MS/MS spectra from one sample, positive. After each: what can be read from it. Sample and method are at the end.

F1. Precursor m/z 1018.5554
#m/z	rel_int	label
496.2733	1.00	C22H42NO11+
498.2848	0.34	C29H40NO6+
497.2756	0.26
480.2756	0.13
499.2899	0.12
478.2596	0.06	C29H36NO5+
993.5476	0.05
500.2906	0.05
1011.5685	0.05
884.5481	0.04
516.2961	0.04	C29H42NO7+
464.2769	0.04
1012.5555	0.04
462.2608	0.03
886.5388	0.03
991.5398	0.03
1013.5756	0.03
1016.5678	0.03
481.2824	0.03
1014.5835	0.03
1015.5828	0.03
885.5551	0.03
Identity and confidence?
Tentative composition C50H84NO20+. Elutes at 4.4 min.

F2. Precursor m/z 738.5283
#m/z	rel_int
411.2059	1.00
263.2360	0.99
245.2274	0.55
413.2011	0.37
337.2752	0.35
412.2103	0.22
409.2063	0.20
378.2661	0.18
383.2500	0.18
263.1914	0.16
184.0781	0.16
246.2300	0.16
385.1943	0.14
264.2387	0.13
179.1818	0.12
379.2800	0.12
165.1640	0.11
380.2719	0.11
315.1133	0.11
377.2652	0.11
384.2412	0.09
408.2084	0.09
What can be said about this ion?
By mass alone: 165.1640 C12H21+. Formula: undetermined. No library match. Elutes at 7.8 min.

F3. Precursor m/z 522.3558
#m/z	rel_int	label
184.0751	1.00	C12H10NO+
104.1079	0.23	C5H14NO+
341.3026	0.19	C21H41O3+
300.9151	0.07
183.1145	0.06	C7H20O3P+
243.0498	0.06
302.9331	0.06
121.1000	0.05	C9H13+
174.9659	0.05
Identity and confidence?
The ion is C26H53NO7P+. Likely class: Glycerophospholipids. A better scan would help confirm this. Elutes at 7.1 min.

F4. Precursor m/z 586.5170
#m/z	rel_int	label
264.2673	1.00	C18H34N+
265.2708	0.57
586.5181	0.30	precursor
282.2796	0.17	C18H36NO+
520.5055	0.09	C34H66NO2+
265.2155	0.07	C17H29O2+
283.2885	0.06
521.5269	0.06
247.2455	0.06
252.2716	0.05
What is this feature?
A weak lead: Cer 38:5;O2, C38H67NO3, [M+H]+. A better scan would help confirm this. Elutes at 12.1 min.

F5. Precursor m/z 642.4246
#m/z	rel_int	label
151.0755	1.00	C9H11O2+
339.2843	0.20
175.0747	0.14	C11H11O2+
413.3441	0.09
217.0867	0.08	C13H13O3+
175.1128	0.07
247.0866	0.07
369.2164	0.07
497.3715	0.06
205.1496	0.06
413.2988	0.06
177.1604	0.06
188.0955	0.06
151.0338	0.05
308.9915	0.05
Best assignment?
Tentative composition C34H60NO10+. A better scan would help confirm this. Elutes at 6.5 min.

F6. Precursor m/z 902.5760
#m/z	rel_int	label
283.9985	1.00	C3H11NO12P+
599.5079	0.79
268.0014	0.68	C10H7NO6P+
324.9978	0.32
313.2712	0.24	C19H37O3+
600.4991	0.23	C38H66NO4+
627.5388	0.21
284.9988	0.17	C7H10O10P+
601.5192	0.15	C39H69O4+
341.3101	0.15
322.0115	0.13
152.0722	0.12
326.0075	0.12
220.0438	0.11	C7H10NO7+
184.0731	0.11	C5H15NO4P+
575.4997	0.10	C37H67O4+
902.5848	0.10
204.1778	0.09
188.0922	0.09	C8H14NO4+
250.0511	0.09	C15H8NO3+
268.0640	0.09
314.2742	0.09
What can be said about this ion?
Tentative composition C47H85NO13P+. Elutes at 9.4 min.

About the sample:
Source: Mus musculus
Mass spectrometer: maXis
Method: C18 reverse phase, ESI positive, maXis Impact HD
Extract: methanol-water (7:3)
Material: gall bladder
Treatment: gavage of Tyrosocholic acid
Background: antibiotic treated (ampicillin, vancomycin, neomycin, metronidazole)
Health: healthy
Data set: Antibiotic Mice All Tissue
